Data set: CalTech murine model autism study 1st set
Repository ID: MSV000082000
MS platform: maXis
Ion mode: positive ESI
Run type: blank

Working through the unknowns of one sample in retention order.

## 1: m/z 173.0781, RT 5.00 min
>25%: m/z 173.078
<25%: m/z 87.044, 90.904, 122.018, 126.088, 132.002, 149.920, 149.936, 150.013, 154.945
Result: Ion formula probably C6H14NaO4+. This spectrum alone may not be enough to confirm it.

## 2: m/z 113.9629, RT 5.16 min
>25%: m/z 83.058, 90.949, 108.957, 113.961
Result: Reads as iron adduct ion (FeC2H4NO+). This scan alone may not settle the call.

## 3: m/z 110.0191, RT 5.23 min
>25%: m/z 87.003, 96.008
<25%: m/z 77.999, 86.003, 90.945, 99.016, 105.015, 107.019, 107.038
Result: Reads as magnesium adduct ion (MgC2H7O2Na+). This scan alone may not settle the call.

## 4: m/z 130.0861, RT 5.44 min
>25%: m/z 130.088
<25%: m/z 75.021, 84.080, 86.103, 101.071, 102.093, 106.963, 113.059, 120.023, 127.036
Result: Neutral losses: NH3 to 113.059, CH2O2 to 84.080. Formula: undetermined. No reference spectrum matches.

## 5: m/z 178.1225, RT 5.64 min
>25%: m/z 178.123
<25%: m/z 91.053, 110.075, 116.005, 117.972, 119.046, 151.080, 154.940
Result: Composition C11H16NO+; not identified further.

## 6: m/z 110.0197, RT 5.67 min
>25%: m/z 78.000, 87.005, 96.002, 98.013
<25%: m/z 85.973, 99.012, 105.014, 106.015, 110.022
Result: Reads as magnesium adduct ion (MgC2H7O2Na+). This scan alone may not settle the call.

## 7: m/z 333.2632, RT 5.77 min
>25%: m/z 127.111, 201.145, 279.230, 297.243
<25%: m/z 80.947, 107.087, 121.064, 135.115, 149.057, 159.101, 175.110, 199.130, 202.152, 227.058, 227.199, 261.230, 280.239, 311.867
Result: Likely formula C18H36O5 ([M+H]+, ion C18H37O5+). Likely class: Fatty Acyls.
Peak formulas, by exact mass: 297.243 = C18H33O3+ (2 H2O lost); 279.230 = C18H31O2+ (3 H2O lost); 227.199 = C14H27O2+ (C4H10O3 lost); 175.110 = C12H15O+ (C6H22O4 lost); 159.101 = C8H15O3+ (C10H22O2 lost); 127.111 = C8H15O+; 121.064 = C8H9O+
Possible structures for C18H36O5 [M+H]+ (probability): Isophloionolic acid, O=C(O)CCCCCCCC(O)C(O)CCCCCCCCO, p=0.10; 18,18,18-trihydroxyoctadecanoic acid, O=C(O)CCCCCCCCCCCCCCCCC(O)(O)O, p=0.08; 9,10,13-trihydroxystearic acid, CCCCCC(O)CCC(O)C(O)CCCCCCCC(=O)O, p=0.07; 9,10,12-trihydroxyoctadecanoic acid, CCCCCCC(O)CC(O)C(O)CCCCCCCC(=O)O, p=0.06; something else, p=0.69

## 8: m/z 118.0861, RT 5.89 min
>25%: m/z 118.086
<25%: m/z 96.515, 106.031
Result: Ion formula probably C5H12NO2+. This scan alone may not settle the call.

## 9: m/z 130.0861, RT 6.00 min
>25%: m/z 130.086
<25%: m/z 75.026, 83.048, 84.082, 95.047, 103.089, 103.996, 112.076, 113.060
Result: Composition C6H12NO2+; not identified further.

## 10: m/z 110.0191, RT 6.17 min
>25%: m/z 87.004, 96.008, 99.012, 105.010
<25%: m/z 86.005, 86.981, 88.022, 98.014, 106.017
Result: Reads as magnesium adduct ion (MgC2H7O2Na+). This scan alone may not settle the call.

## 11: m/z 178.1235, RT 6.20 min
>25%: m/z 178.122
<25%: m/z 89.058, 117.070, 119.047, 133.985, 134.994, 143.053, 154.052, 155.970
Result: Composition C11H16NO+; not identified further. This scan alone may not settle the call.

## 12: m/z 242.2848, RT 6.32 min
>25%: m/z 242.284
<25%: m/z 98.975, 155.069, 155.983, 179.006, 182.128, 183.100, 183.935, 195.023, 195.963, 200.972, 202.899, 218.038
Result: Ion formula probably C16H36N+. This scan alone may not settle the call.

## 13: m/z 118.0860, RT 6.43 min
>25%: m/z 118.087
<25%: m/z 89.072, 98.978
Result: Ion formula probably C5H12NO2+.

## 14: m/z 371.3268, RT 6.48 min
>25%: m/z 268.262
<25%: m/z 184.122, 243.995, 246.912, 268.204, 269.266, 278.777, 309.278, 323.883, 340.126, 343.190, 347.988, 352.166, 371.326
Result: Composition C21H43N2O3+; not identified further. This scan alone may not settle the call.
Peak formulas, by exact mass: 371.326 = precursor; 268.262 = C17H34NO+ (C4H9NO2 lost)

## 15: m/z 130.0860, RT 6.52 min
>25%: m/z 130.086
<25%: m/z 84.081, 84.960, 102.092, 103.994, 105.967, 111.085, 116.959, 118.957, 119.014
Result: Likely formula C6H11NO2 ([M+H]+, ion C6H12NO2+).
